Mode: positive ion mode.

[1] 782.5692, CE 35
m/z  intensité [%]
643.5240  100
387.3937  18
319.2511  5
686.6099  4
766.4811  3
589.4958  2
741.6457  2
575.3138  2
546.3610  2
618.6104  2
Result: Best ion formula, uncertain: C44H81NO8P+. (p = 0.74). Elutes at 91.3 min.
Peak formulas, by exact mass: 643.5240 = C41H72O3P+; 686.6099 = C44H80NO4+ loss of HO4P

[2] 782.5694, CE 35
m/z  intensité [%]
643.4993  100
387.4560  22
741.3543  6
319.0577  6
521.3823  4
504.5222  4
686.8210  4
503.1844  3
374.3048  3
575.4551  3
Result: Best ion formula, uncertain: C44H81NO8P+. Elutes at 89.4 min.

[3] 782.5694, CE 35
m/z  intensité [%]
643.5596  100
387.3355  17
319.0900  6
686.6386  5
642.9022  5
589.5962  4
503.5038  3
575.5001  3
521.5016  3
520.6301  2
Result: Best ion formula, uncertain: C44H81NO8P+. Elutes at 89.9 min.

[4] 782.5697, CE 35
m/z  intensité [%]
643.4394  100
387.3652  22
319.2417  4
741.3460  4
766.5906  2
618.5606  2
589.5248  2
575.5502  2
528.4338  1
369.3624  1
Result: Best ion formula, uncertain: C44H81NO8P+. This scan alone may not settle the call. Elutes at 93.0 min.

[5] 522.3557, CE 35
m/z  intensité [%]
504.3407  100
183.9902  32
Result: Best ion formula, uncertain: C26H53NO7P+. This scan alone may not settle the call. Elutes at 90.0 min.

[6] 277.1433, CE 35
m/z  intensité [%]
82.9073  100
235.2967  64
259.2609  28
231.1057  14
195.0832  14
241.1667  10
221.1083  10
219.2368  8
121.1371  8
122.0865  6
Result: Best ion formula, uncertain: C16H21O4+. This ion alone may not settle the call. Much of the strong signal is not assigned to this ion. Elutes at 89.2 min.

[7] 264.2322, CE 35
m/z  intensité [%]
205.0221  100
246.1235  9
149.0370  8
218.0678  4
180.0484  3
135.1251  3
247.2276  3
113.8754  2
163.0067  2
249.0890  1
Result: Best ion formula, uncertain: C17H30NO+. This scan alone may not settle the call. Much of the strong signal is not assigned to this ion. Elutes at 92.2 min.

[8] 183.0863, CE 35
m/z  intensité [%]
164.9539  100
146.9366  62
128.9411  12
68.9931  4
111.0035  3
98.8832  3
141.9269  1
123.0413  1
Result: Best ion formula, uncertain: C6H15O6+. Much of the strong signal is not assigned to this ion. Elutes at 91.3 min.

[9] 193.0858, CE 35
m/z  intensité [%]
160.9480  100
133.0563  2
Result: Best ion formula, uncertain: C11H13O3+. This scan alone may not settle the call. Much of the strong signal is not assigned to this ion. Elutes at 93.3 min.

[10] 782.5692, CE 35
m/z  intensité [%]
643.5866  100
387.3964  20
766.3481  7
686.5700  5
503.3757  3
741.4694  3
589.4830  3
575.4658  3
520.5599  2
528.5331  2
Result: Best ion formula, uncertain: C44H81NO8P+. Elutes at 90.3 min.

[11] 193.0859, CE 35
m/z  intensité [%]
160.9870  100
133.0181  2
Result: Best ion formula, uncertain: C11H13O3+. This scan alone may not settle the call. Much of the strong signal is not assigned to this ion. Elutes at 93.3 min.

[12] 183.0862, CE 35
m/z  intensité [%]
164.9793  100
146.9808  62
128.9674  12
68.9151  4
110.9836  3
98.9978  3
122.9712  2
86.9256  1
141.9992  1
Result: Reads as siloxane background ion. This scan alone may not settle the call. (p = 0.93). Elutes at 90.8 min.

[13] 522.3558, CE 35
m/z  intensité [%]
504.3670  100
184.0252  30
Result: Best ion formula, uncertain: C26H53NO7P+. This scan alone may not settle the call. Much of the strong signal is not assigned to this ion. Elutes at 89.9 min.

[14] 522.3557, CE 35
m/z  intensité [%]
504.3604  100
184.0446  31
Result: Best ion formula, uncertain: C26H53NO7P+. This scan alone may not settle the call. Much of the strong signal is not assigned to this ion. Elutes at 89.9 min.

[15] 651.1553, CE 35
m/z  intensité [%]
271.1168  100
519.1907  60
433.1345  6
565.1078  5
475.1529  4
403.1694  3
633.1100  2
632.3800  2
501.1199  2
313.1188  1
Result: Ranked ion formulas (unconfirmed): C21H37N2O17P2+ 0.37. Elutes at 90.6 min.

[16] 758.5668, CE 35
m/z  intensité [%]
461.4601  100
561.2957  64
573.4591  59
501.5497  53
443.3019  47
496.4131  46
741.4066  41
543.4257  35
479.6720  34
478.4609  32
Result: Best ion formula, uncertain: C42H81NO8P+. This scan alone may not settle the call. Elutes at 90.7 min.

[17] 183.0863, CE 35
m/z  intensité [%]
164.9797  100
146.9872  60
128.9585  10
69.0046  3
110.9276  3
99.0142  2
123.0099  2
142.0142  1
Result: Best ion formula, uncertain: C6H15O6+. Much of the strong signal is not assigned to this ion. Elutes at 92.4 min.

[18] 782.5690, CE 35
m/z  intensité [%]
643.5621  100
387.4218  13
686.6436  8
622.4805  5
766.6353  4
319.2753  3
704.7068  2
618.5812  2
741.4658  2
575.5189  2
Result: Best ion formula, uncertain: C44H81NO8P+. Elutes at 90.8 min.

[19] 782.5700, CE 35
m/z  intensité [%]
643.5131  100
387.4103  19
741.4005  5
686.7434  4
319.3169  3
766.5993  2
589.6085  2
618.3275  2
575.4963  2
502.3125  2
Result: Best ion formula, uncertain: C44H81NO8P+. This scan alone may not settle the call. Elutes at 93.6 min.

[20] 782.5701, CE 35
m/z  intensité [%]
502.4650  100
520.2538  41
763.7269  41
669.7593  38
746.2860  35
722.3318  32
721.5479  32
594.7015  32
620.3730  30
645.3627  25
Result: Tentatively the lipid PC 36:4 (C44H80NO8P, [M+H]+). Much of the strong signal is not assigned to this ion. Elutes at 95.8 min.

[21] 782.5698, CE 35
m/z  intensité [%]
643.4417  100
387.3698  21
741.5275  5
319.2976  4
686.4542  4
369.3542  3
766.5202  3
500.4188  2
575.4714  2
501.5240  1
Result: Best ion formula, uncertain: C44H81NO8P+. This scan alone may not settle the call. Much of the strong signal is not assigned to this ion. Elutes at 94.1 min.

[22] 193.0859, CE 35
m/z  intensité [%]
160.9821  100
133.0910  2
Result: Best ion formula, uncertain: C11H13O3+. This scan alone may not settle the call. Much of the strong signal is not assigned to this ion. Elutes at 93.4 min.

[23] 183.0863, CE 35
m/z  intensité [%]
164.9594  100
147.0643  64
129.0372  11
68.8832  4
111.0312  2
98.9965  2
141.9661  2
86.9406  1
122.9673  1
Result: Best ion formula, uncertain: C6H15O6+. Much of the strong signal is not assigned to this ion. Elutes at 90.2 min.

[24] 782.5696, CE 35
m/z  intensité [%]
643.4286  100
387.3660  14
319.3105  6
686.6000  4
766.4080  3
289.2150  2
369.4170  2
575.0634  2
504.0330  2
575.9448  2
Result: Best ion formula, uncertain: C44H81NO8P+. Elutes at 92.1 min.

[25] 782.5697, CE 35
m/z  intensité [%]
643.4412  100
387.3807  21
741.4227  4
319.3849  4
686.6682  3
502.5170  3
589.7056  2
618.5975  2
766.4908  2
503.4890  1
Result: Best ion formula, uncertain: C44H81NO8P+. This scan alone may not settle the call. Much of the strong signal is not assigned to this ion. Elutes at 92.6 min.

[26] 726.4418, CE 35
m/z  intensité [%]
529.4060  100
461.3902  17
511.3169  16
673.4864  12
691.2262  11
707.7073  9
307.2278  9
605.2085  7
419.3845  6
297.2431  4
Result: Best ion formula, uncertain: C38H64NO12+. This ion alone may not settle the call. (p = 0.67). Elutes at 90.7 min.
Peak formulas, by exact mass: 297.2431 = C18H33O3+; 307.2278 = C19H31O3+; 529.4060 = C37H53O2+

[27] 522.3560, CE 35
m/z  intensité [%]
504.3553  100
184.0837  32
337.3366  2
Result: Best ion formula, uncertain: C26H53NO7P+. This scan alone may not settle the call. Much of the strong signal is not assigned to this ion. Elutes at 90.4 min.

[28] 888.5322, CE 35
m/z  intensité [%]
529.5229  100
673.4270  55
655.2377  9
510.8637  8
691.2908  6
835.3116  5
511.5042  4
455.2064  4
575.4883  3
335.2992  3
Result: Best ion formula, uncertain: C45H78NO16+. (p = 0.54). Elutes at 92.3 min.
Peak formulas, by exact mass: 529.5229 = C36H67NO+•

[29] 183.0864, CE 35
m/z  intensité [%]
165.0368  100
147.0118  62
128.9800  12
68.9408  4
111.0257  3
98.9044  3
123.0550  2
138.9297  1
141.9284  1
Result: Best ion formula, uncertain: C6H15O6+. Much of the strong signal is not assigned to this ion. Elutes at 94.3 min.

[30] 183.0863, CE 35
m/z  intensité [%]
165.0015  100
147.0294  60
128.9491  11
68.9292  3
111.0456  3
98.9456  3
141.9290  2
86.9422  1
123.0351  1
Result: Best ion formula, uncertain: C6H15O6+. Much of the strong signal is not assigned to this ion. Elutes at 92.9 min.

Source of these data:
Listed for the study as a whole: Petroselinum crispum, blank sample
Mass spectrometer: LTQ-FT (Thermo Fisher Scientific)
Run details: treatment: greenhouse grown, 34S labeled; tissue: shoot; cultivar: Paramount; organism: Petroselinum crispum
Project: LC-MS analysis of parsley
